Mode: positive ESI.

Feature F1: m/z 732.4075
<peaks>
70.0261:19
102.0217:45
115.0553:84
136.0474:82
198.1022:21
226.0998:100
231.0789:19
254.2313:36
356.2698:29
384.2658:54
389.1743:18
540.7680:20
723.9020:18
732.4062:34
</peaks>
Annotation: No confident formula. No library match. Retention 4.7 min.

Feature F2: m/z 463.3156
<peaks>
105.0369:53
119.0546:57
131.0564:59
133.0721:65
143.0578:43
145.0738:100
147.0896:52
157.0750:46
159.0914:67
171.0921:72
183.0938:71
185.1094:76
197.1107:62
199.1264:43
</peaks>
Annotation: Small ions: 171.0921 C11H11N2+, 159.0914 C10H11N2+. Commonly read as 159.0914 (tryptophan immonium), though other structures fit. No confident formula. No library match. Retention 4.7 min.

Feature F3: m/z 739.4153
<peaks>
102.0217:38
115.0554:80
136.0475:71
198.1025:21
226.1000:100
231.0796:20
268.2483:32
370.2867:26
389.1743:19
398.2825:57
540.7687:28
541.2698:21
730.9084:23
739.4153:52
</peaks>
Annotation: No confident formula. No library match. Retention 4.8 min.

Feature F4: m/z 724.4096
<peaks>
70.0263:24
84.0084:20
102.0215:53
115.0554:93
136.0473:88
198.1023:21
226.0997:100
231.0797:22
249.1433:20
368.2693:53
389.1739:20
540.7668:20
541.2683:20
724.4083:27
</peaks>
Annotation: Small ions: 84.0084 C3H2NO2+. No confident formula. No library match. Retention 4.9 min.

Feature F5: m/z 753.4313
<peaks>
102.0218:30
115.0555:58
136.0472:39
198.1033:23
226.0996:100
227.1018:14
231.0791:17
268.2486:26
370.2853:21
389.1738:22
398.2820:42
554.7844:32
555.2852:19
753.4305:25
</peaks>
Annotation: No confident formula. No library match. Retention 4.9 min.

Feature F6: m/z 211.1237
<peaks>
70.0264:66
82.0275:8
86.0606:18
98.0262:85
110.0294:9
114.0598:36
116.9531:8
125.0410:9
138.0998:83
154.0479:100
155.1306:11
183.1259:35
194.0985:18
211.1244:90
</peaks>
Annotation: No confident formula. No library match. Retention 4.9 min.

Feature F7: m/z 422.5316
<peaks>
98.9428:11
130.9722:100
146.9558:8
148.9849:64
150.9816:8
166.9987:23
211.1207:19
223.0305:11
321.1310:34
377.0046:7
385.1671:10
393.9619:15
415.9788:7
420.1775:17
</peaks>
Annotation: Likely inorganic or metal-containing ion. A better scan would help confirm this. Estimated probability 0.78. Retention 5.2 min.

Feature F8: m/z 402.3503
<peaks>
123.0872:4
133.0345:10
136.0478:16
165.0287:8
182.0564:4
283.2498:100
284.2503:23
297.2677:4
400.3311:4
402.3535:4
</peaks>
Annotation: Candidate ion formulas, none certain: C23H49NO2P+ 0.12. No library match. Retention 5.4 min.

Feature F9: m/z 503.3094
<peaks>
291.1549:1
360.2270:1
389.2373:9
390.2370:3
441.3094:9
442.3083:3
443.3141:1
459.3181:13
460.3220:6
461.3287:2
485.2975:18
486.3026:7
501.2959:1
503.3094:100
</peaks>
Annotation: Tentative composition C26H44N2NaO6+. Estimated probability 0.61. Retention 5.7 min.
Peak formulas, by exact mass: 503.3094 = precursor | 485.2975 = C26H42N2NaO5+ (loss of H2O) | 459.3181 = C25H44N2NaO4+ (loss of CO2) | 441.3094 = C25H42N2NaO3+ (loss of CH2O3) | 390.2370 = C21H35NaO5+• | 291.1549 = C12H23N2O6+

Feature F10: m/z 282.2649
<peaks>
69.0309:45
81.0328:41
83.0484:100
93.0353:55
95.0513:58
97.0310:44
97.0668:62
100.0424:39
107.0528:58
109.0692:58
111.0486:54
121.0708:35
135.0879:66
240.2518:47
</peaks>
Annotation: No confident formula. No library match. Retention 6.0 min.

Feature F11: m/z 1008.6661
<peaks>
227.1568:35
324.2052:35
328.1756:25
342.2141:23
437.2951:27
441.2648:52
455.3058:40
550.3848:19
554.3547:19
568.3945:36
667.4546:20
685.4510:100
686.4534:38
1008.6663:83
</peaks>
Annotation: No confident formula. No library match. Retention 6.0 min.

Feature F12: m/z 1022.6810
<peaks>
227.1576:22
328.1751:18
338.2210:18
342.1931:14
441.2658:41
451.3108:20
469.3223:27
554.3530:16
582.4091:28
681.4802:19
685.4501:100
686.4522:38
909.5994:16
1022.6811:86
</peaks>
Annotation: No confident formula. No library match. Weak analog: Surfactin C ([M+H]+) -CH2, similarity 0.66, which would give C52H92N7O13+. Retention 6.1 min.

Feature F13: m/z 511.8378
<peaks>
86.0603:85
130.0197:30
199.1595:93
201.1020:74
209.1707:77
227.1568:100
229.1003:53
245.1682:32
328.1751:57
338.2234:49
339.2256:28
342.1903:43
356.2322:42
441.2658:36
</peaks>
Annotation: Small ions: 86.0603 C4H8NO+. No confident formula. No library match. Retention 6.2 min.

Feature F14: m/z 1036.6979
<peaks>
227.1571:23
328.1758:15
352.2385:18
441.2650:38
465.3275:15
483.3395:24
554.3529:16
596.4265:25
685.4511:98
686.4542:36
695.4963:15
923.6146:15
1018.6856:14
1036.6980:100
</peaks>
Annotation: Neutral losses: H2O to 1018.6856. No confident formula. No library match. Retention 6.2 min.

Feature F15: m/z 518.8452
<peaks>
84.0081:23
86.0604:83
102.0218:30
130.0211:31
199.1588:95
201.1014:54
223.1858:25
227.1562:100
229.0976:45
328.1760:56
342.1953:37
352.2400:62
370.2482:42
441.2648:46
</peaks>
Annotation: Small ions: 86.0604 C4H8NO+, 84.0081 C3H2NO2+. No confident formula. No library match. Retention 6.3 min.

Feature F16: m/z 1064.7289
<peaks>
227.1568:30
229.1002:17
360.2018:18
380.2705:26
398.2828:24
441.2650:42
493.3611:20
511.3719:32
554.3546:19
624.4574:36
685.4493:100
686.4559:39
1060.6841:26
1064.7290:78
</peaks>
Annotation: No confident formula. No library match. Retention 6.6 min.

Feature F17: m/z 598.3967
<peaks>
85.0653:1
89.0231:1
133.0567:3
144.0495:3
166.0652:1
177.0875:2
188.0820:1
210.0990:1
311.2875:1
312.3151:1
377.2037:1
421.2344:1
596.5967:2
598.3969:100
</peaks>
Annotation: Small ions: 89.0231 C3H5O3+, 85.0653 C5H9O+. No confident formula. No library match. Retention 6.7 min.

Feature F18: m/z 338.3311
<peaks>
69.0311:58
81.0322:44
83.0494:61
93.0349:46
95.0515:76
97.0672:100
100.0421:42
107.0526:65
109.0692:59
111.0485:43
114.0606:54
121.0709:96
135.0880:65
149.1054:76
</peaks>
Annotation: Small ions: 83.0494 C5H7O+. No confident formula. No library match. Retention 6.8 min.

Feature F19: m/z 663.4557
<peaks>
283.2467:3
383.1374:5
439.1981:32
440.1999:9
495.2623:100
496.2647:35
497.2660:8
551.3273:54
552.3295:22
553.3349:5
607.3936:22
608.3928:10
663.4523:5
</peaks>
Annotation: Composition C42H64O4P+; not identified further. A better scan would help confirm this. Retention 7.3 min.

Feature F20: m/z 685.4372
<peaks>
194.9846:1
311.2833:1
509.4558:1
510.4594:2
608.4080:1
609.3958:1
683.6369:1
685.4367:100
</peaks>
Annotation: Tentative composition C37H67O7P2+. A better scan would help confirm this. Retention 7.3 min.

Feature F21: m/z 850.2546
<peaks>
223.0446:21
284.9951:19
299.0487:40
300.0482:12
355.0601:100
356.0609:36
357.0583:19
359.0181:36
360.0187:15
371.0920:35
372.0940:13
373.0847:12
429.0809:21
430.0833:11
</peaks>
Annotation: Tentative composition C42H44NO18+. This ion alone may not settle the call. Estimated probability 0.77. Retention 7.6 min.
Peak formulas, by exact mass: 430.0833 = C13H20NO15+ | 429.0809 = C21H17O10+ | 371.0920 = C23H15O5+ | 300.0482 = C12H12O9+• | 223.0446 = C7H11O8+

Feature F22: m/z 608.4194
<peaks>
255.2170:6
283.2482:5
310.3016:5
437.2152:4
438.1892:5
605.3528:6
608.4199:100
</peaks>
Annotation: Tentative composition C31H64NO6P2+. A better scan would help confirm this. Retention 8.0 min.

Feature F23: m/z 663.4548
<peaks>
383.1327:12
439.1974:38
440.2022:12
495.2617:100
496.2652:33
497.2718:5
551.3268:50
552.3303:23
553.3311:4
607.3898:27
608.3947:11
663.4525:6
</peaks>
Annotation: Composition C42H64O4P+; not identified further. A better scan would help confirm this. Retention 8.3 min.

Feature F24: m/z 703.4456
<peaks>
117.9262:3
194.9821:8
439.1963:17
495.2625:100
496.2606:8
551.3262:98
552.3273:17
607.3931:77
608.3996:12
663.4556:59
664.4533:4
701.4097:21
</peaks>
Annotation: Tentative composition C42H65NaO5P+. Estimated probability 0.87. Retention 8.5 min.
Peak formulas, by exact mass: 663.4556 = C42H64O4P+ (loss of HNaO) | 608.3996 = C38H57O4P+• | 607.3931 = C38H56O4P+ (loss of C4H9NaO) | 551.3262 = C32H49NaO4P+ | 495.2625 = C28H41NaO4P+ | 194.9821 = C6H5NaO4P+

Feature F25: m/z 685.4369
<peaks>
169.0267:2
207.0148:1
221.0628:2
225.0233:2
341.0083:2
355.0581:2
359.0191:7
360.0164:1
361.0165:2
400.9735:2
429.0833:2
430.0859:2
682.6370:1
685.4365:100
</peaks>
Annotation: Tentative composition C42H63NaO4P+. This ion alone may not settle the call. Retention 8.8 min.

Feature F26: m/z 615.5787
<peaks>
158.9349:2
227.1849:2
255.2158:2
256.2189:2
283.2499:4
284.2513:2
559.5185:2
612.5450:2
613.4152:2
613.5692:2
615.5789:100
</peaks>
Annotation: Tentative composition C38H76N2NaO2+. A better scan would help confirm this. Retention 8.8 min.

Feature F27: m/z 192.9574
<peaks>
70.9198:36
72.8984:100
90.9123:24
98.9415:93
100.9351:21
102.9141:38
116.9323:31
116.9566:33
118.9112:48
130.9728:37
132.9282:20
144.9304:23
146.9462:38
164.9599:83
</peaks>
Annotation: Likely inorganic or metal-containing ion. Estimated probability 0.80. Retention 9.5 min.

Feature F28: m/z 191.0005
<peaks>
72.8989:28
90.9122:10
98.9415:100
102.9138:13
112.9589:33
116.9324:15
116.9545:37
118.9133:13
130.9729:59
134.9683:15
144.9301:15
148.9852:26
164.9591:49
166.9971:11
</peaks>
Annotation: Likely inorganic or metal-containing ion. Estimated probability 0.80. Retention 9.5 min.

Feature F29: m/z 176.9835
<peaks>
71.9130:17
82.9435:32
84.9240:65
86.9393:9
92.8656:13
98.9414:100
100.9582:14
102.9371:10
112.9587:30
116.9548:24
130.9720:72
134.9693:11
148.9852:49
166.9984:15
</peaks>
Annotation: Likely inorganic or metal-containing ion. Estimated probability 0.80. Retention 9.5 min.

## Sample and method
Source given for the study: Skin microbe isolates
Acquired on: impact HD
Study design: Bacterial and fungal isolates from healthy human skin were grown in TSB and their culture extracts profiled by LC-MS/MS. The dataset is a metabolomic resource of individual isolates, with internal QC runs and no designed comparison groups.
Material: culture extract of skin isolate
Setting: human skin isolate
Extract: SPE HLB, 100% MeOH elution
Medium: TSB
Study: Human Skin Microbiome Isolates
Tags: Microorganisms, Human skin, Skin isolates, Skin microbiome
